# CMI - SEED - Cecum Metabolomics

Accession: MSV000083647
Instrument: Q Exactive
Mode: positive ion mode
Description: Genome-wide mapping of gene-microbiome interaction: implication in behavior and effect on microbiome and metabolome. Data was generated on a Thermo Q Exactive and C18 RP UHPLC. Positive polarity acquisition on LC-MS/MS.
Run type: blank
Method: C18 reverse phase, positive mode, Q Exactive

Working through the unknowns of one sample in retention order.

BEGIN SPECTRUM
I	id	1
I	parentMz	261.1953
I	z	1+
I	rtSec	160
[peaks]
52.9840  2
58.0659  2 = C3H8N+
59.9131  3
158.0535  3
162.1277  5 = C11H16N+ loss of C5H9NO
176.1434  5 = C12H18N+ loss of C4H7NO
190.1595  4 = C13H20N+ loss of C3H5NO
202.1592  11 = C14H20N+ loss of C2H5NO
238.9216  3
261.1956  100 = C16H25N2O+ precursor
END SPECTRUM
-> Ion C16H25N2O+, likely [M+H]+ of C16H24N2O; structure open. A better scan would help confirm this.

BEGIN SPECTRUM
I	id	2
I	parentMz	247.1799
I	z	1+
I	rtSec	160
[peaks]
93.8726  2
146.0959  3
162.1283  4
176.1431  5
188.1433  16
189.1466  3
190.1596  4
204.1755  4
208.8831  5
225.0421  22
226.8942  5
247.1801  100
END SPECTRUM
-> Likely siloxane background ion.

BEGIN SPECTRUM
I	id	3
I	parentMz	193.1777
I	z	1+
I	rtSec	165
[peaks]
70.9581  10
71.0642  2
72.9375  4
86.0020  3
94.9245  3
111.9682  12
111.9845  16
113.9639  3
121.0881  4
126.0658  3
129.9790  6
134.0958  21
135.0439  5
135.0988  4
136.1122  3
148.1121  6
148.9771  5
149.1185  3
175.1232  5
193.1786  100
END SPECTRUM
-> Tentative composition C13H22N+. What was isolated is the M+1 isotope of that ion.

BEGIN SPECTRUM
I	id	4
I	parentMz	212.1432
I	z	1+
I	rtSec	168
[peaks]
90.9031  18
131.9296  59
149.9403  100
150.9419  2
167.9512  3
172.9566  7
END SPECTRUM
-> Likely inorganic or metal-containing ion.

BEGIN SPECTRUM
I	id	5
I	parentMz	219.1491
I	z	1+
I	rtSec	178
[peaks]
76.0907  2
115.0971  3
122.8698  3
134.0963  7 = C9H12N+ loss of C4H7NO
134.8738  3
143.0714  3
148.1118  28 = C10H14N+ loss of C3H5NO
155.9333  5
160.1122  5 = C11H14N+ loss of C2H5NO
162.1280  7 = C11H16N+ loss of C2H3NO
174.1276  12 = C12H16N+ loss of CH3NO
176.1432  6 = C12H18N+ loss of HNCO
219.1492  100 = C13H19N2O+ precursor
END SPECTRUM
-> Ion C13H19N2O+, likely [M+H]+ of C13H18N2O; structure open.

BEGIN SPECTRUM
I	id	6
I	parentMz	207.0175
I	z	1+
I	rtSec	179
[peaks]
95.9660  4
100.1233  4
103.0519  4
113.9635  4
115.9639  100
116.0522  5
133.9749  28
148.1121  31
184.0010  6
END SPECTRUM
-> Likely inorganic or metal-containing ion.

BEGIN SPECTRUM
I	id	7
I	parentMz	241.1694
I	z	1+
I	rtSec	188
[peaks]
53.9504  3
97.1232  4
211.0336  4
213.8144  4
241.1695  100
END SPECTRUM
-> Tentative composition C16H21N2+. A better scan would help confirm this.

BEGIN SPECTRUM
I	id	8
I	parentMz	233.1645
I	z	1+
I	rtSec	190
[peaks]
94.1067  5
134.0971  4 = C9H12N+ loss of C5H9NO
139.8838  5
148.1118  9 = C10H14N+ loss of C4H7NO
174.1278  22 = C12H16N+ loss of C2H5NO
176.1432  6 = C12H18N+ loss of C2H3NO
233.1645  100 = C14H21N2O+ precursor
END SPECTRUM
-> Ion C14H21N2O+, likely [M+H]+ of C14H20N2O; structure open.

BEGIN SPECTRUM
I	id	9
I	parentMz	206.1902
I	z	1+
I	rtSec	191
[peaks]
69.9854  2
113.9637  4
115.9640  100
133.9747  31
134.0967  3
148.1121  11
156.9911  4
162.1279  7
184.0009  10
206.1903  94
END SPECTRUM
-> Unknown.

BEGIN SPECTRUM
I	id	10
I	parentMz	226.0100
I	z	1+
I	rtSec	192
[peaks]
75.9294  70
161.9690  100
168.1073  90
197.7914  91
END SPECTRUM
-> Likely inorganic or metal-containing ion.

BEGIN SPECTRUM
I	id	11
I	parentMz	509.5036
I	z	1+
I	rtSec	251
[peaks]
83.9060  6
85.9700  6
88.9952  7
152.8297  6
178.1457  7
226.2165  15 = C14H28NO+
253.2631  16 = C16H33N2+
254.2475  100 = C16H32NO+
255.2511  11
271.2727  9
281.2940  26 = C18H37N2+
282.2785  93 = C18H36NO+
299.3052  15 = C18H39N2O+
310.3083  30
END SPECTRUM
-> [M+H]+ of C32H64N2O2; a weak lead is N-[2-(tetradecanoylamino)ethyl]hexadecanamide, CCCCCCCCCCCCCCCC(=O)NCCNC(=O)CCCCCCCCCCCCC or something close to it. Likely class: Fatty Acyls.
Chance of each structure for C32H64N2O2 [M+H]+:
N-[2-(tetradecanoylamino)ethyl]hexadecanamide, CCCCCCCCCCCCCCCC(=O)NCCNC(=O)CCCCCCCCCCCCC: 41%
something else: 59%

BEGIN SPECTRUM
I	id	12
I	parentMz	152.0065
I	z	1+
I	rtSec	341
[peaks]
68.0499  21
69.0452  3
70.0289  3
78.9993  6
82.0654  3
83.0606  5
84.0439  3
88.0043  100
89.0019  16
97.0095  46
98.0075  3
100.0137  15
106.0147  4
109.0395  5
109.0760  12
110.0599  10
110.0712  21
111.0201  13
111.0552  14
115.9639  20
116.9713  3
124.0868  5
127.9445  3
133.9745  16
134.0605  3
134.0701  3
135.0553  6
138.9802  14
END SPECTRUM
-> Unknown.

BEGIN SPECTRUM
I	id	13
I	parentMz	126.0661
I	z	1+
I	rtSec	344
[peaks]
56.0499  1 = C3H6N+ loss of C2H2N2O
57.9352  1
59.0608  1 = C2H7N2+ loss of C3HNO
83.0604  1 = C4H7N2+ loss of HNCO
84.0444  19 = C4H6NO+ loss of CH2N2
84.0808  2
85.0396  2 = C3H5N2O+ loss of C2H3N
85.0473  1
97.0759  1
107.0605  1
116.9719  1
126.0660  100 = C5H8N3O+ precursor
END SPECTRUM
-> [M+H]+ of C5H7N3O; best candidate, uncertain: 2-amino-4-hydroxy-6-methylpyrimidine, Cc1cc(O)nc(N)n1.
Chance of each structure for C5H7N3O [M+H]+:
2-amino-4-hydroxy-6-methylpyrimidine, Cc1cc(O)nc(N)n1: 69%
something else: 31%

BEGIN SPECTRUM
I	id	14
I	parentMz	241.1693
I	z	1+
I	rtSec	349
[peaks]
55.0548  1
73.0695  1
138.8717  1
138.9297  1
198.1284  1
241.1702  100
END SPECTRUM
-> Ion C16H21N2+, likely [M+H]+ of C16H20N2; structure open.

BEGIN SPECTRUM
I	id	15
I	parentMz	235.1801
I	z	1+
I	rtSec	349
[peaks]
86.8819  2
92.9400  2
109.1090  2
134.0967  5 = C9H12N+
136.1120  3 = C9H14N+ loss of C5H9NO
145.0485  3
148.1125  4 = C10H14N+ loss of C4H9NO
175.1229  3 = C11H15N2+ loss of C3H8O
176.0820  4
176.1193  3 = C12H16O+•
176.1438  14 = C12H18N+ loss of C2H5NO
177.1015  4 = C10H13N2O+ loss of C4H10
235.1800  100 = C14H23N2O+ precursor
END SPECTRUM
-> Tentative composition C14H23N2O+.

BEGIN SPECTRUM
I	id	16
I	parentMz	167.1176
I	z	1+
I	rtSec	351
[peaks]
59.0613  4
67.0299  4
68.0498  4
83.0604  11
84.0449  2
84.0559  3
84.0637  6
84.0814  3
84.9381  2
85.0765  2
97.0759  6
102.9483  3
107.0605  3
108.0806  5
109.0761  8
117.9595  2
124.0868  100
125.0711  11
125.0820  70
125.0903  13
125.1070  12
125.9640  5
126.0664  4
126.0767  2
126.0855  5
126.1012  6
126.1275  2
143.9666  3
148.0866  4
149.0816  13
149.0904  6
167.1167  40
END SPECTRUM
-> Mass differences fit C2H2O to 125.1070, C3H6 to 125.0711.
